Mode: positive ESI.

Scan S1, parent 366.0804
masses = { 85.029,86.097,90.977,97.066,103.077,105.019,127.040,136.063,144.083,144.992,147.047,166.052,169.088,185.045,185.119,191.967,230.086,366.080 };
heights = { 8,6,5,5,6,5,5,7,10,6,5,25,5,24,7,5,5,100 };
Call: C14H17NNaO9+; most likely C14H17NO9 as [M+Na]+. No structure assigned. A better scan would help confirm this. (p = 0.78). Observed at 1.5 min.
Fragment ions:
- 85.029 C4H5O2+
- 86.097 C5H12N+
- 97.066 C6H9O+
- 105.019 C3H5O4+
- 127.040 C7H6NNa+•
- 169.088 C12H11N+•
- 185.045 C8H9O5+ (C6H8NNaO4 lost)
- 366.080 C14H17NNaO9+ precursor

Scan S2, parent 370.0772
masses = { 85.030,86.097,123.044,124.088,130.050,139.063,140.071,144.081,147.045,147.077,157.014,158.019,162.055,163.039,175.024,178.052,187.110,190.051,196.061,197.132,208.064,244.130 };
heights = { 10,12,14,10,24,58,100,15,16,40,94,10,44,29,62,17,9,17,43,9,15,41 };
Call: C15H16NO10+; most likely C15H15NO10 as [M+H]+. No structure assigned. A better scan would help confirm this. (p = 0.73). Observed at 1.6 min.
Fragment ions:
- 85.030 C4H5O2+
- 123.044 C7H7O2+
- 130.050 C5H8NO3+
- 139.063 C7H9NO2+•
- 140.071 C7H10NO2+
- 144.081 C10H10N+
- 147.045 C9H7O2+
- 157.014 C6H5O5+
- 162.055 C9H8NO2+
- 163.039 C9H7O3+
- 175.024 C6H7O6+ (C9H9NO4 lost)
- 190.051 C10H8NO3+ (C5H8O7 lost)
- 196.061 C9H10NO4+ (C6H6O6 lost)

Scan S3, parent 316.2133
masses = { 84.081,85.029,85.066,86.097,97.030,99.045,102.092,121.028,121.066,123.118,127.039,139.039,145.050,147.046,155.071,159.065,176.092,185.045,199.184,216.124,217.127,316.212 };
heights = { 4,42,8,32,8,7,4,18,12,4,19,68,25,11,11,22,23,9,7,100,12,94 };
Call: Tentative composition C16H30NO5+. (p = 0.71). Observed at 1.6 min.
Fragment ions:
- 84.081 C5H10N+
- 85.029 C4H5O2+
- 85.066 C5H9O+
- 86.097 C5H12N+
- 99.045 C5H7O2+
- 121.028 C7H5O2+ (C9H25NO3 lost)
- 127.039 C6H7O3+ (C10H23NO2 lost)
- 139.039 C7H7O3+ (C9H23NO2 lost)
- 145.050 C6H9O4+ (C10H21NO lost)
- 155.071 C8H11O3+ (C8H19NO2 lost)
- 159.065 C7H11O4+ (C9H19NO lost)
- 176.092 C7H14NO4+ (C9H16O lost)
- 216.124 C10H18NO4+ (C6H12O lost)
- 316.212 C16H30NO5+ precursor
Candidates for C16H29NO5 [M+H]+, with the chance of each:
- COC(=O)CCC(=O)OCCN1C(C)(C)CC(O)CC1(C)C, p=13%
- C=C(CC(=O)OC)OOCCN1C(C)(C)CC(O)CC1(C)C, p=3%
- other, p=84%

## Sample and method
Organism or sample type: Zea mays
Mass spectrometer: Q-Exactive
Preparation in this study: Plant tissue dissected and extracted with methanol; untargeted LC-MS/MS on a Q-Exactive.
Sample: treatment: untreated control; extract: methanol; material: corn plant tissue
Data set: Corn-Bacillus Interaction V
Tags: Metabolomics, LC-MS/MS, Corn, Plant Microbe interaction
